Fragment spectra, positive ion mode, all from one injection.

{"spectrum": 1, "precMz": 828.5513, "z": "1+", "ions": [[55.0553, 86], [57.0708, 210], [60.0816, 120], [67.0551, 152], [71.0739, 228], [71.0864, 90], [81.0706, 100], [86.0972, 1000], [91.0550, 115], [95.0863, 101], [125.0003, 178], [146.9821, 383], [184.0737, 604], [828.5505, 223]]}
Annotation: Ion C46H80NNaO8P+, likely [M+Na]+ of C46H80NO8P; structure open. Retention time: 12.5 min.

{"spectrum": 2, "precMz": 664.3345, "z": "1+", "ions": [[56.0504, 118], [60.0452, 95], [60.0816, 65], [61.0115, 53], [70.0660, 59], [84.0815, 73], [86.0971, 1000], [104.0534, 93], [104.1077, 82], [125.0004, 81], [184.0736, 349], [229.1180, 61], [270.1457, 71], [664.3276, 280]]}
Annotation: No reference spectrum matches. No formula scored well. By mass alone: 86.0971 C5H12N+, 60.0452 C2H6NO+, 56.0504 C3H6N+. Retention time: 5.1 min.

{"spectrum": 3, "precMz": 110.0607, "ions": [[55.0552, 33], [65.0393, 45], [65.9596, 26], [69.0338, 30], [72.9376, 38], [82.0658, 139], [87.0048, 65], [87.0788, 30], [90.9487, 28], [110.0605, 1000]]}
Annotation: Assigned ions: 82.0658 C5H8N+, 65.0393 C5H5+. Ion C6H8NO+, likely [M+H]+ of C6H7NO; structure open. Retention time: 2.3 min.

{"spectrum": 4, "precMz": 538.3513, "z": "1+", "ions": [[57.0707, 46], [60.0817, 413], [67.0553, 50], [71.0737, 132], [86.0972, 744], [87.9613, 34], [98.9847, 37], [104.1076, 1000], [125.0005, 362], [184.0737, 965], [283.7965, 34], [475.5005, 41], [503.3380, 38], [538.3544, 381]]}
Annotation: Probably LPC 18:1;O, C26H52NO8P, as [M+H]+. Retention time: 8.8 min.

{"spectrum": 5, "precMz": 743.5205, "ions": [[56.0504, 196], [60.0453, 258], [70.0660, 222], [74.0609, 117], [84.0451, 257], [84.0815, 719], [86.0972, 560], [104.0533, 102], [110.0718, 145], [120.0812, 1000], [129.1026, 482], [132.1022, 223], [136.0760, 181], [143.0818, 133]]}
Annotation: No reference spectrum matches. Formula candidates: C43H71N2O8+ (89% of fragment height). By mass alone: 120.0812 C8H10N+, 86.0972 C5H12N+, 84.0815 C5H10N+. Commonly read as 120.0812 (phenylalanine immonium), 86.0972 (leucine or isoleucine immonium), 84.0815 (lysine or pipecolate immonium), though other structures fit. Retention time: 5.0 min.

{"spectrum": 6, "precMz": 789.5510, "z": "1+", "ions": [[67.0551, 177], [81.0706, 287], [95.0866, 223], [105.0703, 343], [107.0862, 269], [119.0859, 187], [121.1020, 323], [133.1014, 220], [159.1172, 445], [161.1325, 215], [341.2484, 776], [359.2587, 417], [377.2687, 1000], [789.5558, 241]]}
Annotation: Best ion formula, uncertain: C46H77O10+. Class: Steroids and steroid derivatives. Retention time: 6.1 min.

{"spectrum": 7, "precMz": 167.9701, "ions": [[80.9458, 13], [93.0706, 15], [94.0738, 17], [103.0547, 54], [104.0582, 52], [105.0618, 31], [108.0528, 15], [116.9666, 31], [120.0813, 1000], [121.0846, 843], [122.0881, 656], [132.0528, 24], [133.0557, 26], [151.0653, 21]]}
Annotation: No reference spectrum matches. No formula scored well. Retention time: 3.6 min.

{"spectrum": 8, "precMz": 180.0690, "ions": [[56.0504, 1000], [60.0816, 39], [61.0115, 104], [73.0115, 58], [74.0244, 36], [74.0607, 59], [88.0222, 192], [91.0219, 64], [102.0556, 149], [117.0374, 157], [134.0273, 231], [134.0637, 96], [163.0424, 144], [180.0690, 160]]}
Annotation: [M+H]+ of C6H13NO3S; best candidate, uncertain: 2-amino-4-(2-hydroxyethylsulfanyl)butanoic acid, NC(CCSCCO)C(=O)O. Retention time: 1.0 min.
Structure candidates for C6H13NO3S [M+H]+, most likely first: 2-amino-4-(2-hydroxyethylsulfanyl)butanoic acid, NC(CCSCCO)C(=O)O 0.57; 4-amino-2-(2-hydroxyethylsulfanyl)butanoic acid, NCCC(SCCO)C(=O)O 0.05; not listed 0.38

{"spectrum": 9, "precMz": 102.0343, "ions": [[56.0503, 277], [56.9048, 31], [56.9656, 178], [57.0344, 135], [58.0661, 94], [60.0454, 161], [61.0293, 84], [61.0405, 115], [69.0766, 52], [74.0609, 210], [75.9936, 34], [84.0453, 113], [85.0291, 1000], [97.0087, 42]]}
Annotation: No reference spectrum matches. No formula scored well. Retention time: 15.8 min.

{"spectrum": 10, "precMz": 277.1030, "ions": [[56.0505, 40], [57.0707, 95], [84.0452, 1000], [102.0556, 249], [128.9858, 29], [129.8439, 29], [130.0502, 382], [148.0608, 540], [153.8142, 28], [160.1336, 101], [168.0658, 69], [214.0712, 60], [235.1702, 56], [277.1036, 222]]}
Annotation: Likely .gamma.-Glutamyl-L-glutamic Acid, NC(CCC(=O)NC(CCC(=O)O)C(=O)O)C(=O)O (C10H16N2O7, [M+H]+). Retention time: 1.1 min.
Structure candidates for C10H16N2O7 [M+H]+, most likely first: .gamma.-Glutamyl-L-glutamic Acid, NC(CCC(=O)NC(CCC(=O)O)C(=O)O)C(=O)O 0.81; Glu-glu, NC(CCC(=O)O)C(=O)NC(CCC(=O)O)C(=O)O 0.05; not listed 0.14

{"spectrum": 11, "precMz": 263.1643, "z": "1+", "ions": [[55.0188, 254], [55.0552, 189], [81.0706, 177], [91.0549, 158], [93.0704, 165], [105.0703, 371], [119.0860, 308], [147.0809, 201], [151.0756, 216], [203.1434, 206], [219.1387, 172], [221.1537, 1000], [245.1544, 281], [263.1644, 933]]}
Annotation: Ion formula C16H23O3+; adduct and structure open. Retention time: 8.4 min.

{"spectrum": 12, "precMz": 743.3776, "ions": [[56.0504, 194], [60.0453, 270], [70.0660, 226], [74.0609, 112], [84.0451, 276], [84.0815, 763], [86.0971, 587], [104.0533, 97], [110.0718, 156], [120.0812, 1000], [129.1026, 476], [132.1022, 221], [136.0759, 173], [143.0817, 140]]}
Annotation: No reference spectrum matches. Formula candidates: C41H55N6O3S2+ (100% of fragment height). By mass alone: 120.0812 C8H10N+, 86.0971 C5H12N+, 84.0815 C5H10N+. Commonly read as 120.0812 (phenylalanine immonium), 86.0971 (leucine or isoleucine immonium), 84.0815 (lysine or pipecolate immonium), though other structures fit. Retention time: 5.0 min.

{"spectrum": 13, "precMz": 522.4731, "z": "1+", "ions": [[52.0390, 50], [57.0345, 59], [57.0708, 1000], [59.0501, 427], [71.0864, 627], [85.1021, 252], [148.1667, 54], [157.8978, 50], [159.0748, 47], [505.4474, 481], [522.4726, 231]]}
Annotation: Ion C29H64NO6+, likely [M+NH4]+ of C29H60O6; structure open. Retention time: 14.7 min.

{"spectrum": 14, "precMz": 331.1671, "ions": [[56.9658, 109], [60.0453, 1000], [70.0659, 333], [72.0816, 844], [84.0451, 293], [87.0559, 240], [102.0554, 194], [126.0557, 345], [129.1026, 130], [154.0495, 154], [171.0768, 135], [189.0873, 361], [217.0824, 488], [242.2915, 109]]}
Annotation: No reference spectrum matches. No formula scored well. By mass alone: 126.0557 C6H8NO2+, 72.0816 C4H10N+, 60.0453 C2H6NO+. Retention time: 1.4 min.

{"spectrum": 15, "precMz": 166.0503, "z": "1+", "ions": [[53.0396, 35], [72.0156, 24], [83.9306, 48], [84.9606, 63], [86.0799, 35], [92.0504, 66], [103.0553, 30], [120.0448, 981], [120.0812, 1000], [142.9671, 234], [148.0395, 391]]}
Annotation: Assigned ions: 148.0395 C8H6NO2+, 120.0448 C7H6NO+, 92.0504 C6H6N+. Ion C8H8NO3+, likely [M+H]+ of C8H7NO3; structure open. Retention time: 5.5 min.
Structure candidates for C8H7NO3 [M+H]+, most likely first: Formylanthranilic acid, O=CNc1ccccc1C(=O)O 0.48; Isatinic acid, Nc1ccccc1C(=O)C(=O)O 0.11; 2-Hydroxy-4H-benzo[1,4]oxazin-3-one, O=C1Nc2ccccc2OC1O 0.09; not listed 0.32

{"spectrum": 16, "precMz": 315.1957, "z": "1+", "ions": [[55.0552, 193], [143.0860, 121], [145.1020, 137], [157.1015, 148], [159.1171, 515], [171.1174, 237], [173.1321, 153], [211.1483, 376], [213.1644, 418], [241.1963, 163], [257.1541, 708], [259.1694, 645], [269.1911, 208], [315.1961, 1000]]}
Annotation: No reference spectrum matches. No formula scored well. Neutral losses: CH2O2 to 269.1911, C2H2O3 to 241.1963. By mass alone: 171.1174 C13H15+, 159.1171 C12H15+, 55.0552 C4H7+. Retention time: 7.8 min.

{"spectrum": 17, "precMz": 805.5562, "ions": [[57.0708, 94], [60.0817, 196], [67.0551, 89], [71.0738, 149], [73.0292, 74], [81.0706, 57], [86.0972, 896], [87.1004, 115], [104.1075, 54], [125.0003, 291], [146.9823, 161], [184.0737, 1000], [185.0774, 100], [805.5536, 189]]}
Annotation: [M+H]+ of PC 38:7, C46H78NO8P. What was isolated is the M+1 isotope of that ion. Retention time: 13.4 min.

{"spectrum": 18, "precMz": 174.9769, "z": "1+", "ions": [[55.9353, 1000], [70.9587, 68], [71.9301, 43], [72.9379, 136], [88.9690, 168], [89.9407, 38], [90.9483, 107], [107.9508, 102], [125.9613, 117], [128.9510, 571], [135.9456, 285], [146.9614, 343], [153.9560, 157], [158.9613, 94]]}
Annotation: Reads as inorganic or metal-containing ion. Retention time: 17.7 min.

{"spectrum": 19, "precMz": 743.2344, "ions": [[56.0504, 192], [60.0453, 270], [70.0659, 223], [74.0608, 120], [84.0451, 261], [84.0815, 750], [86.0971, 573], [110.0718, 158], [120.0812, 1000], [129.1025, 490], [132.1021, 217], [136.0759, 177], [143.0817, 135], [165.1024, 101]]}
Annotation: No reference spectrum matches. No formula scored well. By mass alone: 120.0812 C8H10N+, 86.0971 C5H12N+, 84.0815 C5H10N+. Commonly read as 120.0812 (phenylalanine immonium), 86.0971 (leucine or isoleucine immonium), 84.0815 (lysine or pipecolate immonium), though other structures fit. Retention time: 5.0 min.

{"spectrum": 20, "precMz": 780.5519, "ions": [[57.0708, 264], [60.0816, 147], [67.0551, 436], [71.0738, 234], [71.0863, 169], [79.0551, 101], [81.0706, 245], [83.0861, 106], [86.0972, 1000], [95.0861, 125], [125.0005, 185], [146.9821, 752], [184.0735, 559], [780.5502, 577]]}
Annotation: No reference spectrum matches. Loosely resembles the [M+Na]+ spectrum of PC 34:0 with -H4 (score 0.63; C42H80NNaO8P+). No formula scored well. By mass alone: 86.0972 C5H12N+, 67.0551 C5H7+, 57.0708 C4H9+. Retention time: 9.6 min.

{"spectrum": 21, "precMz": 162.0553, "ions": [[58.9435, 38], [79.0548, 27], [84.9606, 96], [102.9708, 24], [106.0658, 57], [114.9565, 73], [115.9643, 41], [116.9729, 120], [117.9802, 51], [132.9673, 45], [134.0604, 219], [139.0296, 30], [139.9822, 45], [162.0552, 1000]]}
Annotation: Peaks explained: 134.0604 C8H8NO+, 106.0658 C7H8N+. Ion formula C9H8NO2+; adduct and structure open. Retention time: 3.6 min.

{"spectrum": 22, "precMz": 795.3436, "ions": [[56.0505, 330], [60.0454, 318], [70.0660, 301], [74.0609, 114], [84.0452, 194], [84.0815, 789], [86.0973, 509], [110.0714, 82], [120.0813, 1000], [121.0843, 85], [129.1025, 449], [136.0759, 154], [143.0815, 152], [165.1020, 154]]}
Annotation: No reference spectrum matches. No formula scored well. By mass alone: 120.0813 C8H10N+, 86.0973 C5H12N+, 84.0815 C5H10N+. Commonly read as 120.0813 (phenylalanine immonium), 86.0973 (leucine or isoleucine immonium), 84.0815 (lysine or pipecolate immonium), though other structures fit. Retention time: 4.9 min.

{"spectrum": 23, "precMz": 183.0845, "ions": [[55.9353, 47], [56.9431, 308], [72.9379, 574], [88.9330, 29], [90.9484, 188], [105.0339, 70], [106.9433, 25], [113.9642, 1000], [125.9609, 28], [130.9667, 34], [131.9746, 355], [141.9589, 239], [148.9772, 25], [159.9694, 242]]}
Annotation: Best ion formula, uncertain: C9H12NO3+. What was isolated is the M+1 isotope of that ion. Retention time: 1.7 min.

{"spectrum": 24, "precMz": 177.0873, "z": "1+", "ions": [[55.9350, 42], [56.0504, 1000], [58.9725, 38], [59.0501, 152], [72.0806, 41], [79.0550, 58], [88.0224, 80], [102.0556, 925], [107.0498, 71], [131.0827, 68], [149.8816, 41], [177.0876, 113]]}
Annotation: Fragments: 102.0556 C4H8NO2+, 56.0504 C3H6N+. [M+H]+ of C6H12N2O4; best candidate, uncertain: Ethylenediaminediacetic acid, O=C(O)CNCCNCC(=O)O. Retention time: 5.9 min.
Structure candidates for C6H12N2O4 [M+H]+, most likely first: Ethylenediaminediacetic acid, O=C(O)CNCCNCC(=O)O 0.69; 2-[2-aminoethyl(carboxymethyl)amino]acetic acid, NCCN(CC(=O)O)CC(=O)O 0.11; not listed 0.20

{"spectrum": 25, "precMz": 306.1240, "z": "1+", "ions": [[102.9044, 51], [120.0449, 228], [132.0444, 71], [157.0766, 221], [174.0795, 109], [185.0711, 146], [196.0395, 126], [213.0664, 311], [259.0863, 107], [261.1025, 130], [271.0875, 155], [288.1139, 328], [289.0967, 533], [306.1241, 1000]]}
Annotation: Ion C18H16N3O2+, likely [M+H]+ of C18H15N3O2; structure open. Retention time: 4.9 min.

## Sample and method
Organism: Mus musculus
Mass spectrometer: Q Exactive
Preparation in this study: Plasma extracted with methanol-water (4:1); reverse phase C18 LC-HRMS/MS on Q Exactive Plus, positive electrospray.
Sample metadata: strain: C57Bl/6j; health: healthy; extract: methanol-water (4:1); method: C18 positive, Q Exactive Plus; material: blood plasma; treatment: prebiotic
Dataset: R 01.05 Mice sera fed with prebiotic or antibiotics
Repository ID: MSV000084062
